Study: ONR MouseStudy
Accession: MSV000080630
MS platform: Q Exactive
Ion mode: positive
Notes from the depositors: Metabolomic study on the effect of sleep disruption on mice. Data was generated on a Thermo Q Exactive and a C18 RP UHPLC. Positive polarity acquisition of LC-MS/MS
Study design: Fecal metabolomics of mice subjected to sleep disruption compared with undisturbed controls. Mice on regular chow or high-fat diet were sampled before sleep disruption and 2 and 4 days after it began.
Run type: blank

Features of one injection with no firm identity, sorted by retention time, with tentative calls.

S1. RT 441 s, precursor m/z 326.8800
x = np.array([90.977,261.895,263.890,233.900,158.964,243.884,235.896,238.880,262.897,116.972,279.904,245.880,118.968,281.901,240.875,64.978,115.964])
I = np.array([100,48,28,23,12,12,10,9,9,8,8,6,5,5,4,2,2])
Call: Reads as inorganic or metal-containing ion. Estimated probability 0.80.

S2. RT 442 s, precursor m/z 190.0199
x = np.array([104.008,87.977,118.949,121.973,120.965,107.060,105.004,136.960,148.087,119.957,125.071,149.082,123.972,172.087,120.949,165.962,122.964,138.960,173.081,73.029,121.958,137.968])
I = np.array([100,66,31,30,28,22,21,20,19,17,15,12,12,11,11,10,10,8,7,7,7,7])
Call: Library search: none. Formula: undetermined.

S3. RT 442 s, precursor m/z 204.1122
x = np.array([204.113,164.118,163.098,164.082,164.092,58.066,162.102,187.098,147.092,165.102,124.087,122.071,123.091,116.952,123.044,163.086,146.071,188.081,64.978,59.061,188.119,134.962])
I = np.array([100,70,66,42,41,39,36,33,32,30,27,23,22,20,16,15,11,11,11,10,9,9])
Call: Ion C11H14N3O+, likely [M+H]+ of C11H13N3O; structure open. Estimated probability 0.82.

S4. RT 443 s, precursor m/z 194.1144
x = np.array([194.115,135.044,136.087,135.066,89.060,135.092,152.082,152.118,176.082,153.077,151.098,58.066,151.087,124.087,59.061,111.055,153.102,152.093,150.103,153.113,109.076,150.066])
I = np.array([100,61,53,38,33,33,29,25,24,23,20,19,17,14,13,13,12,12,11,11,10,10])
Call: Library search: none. Formula: undetermined.

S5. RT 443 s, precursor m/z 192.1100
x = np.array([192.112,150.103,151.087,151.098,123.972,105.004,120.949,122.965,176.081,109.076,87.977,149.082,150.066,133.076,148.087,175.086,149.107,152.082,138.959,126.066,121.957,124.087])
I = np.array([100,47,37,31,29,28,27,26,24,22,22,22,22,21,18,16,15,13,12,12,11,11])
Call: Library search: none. Formula: undetermined.

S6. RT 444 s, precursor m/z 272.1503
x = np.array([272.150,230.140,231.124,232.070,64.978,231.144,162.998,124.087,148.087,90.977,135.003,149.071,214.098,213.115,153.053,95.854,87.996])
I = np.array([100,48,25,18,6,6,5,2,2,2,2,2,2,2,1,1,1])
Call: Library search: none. Formula: undetermined. Losses from the precursor: C2H2O to 230.140.

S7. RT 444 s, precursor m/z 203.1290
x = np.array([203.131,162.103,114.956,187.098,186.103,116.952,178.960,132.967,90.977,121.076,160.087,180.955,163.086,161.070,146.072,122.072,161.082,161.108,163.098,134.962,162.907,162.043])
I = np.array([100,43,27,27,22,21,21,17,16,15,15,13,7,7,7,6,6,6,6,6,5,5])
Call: Best ion formula, uncertain: C11H15N4+. Estimated probability 0.83.

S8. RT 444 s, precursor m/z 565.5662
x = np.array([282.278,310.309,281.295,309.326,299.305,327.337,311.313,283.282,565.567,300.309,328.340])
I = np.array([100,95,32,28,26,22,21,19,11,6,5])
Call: Likely N-[2-(hexadecanoylamino)ethyl]octadecanamide, CCCCCCCCCCCCCCCCCC(=O)NCCNC(=O)CCCCCCCCCCCCCCC or a close isomer (C36H72N2O2, [M+H]+). Class: Fatty Acyls. Estimated probability 0.73.
Structure candidates for C36H72N2O2 [M+H]+, most likely first: 73% N-[2-(hexadecanoylamino)ethyl]octadecanamide, CCCCCCCCCCCCCCCCCC(=O)NCCNC(=O)CCCCCCCCCCCCCCC; 27% none of these
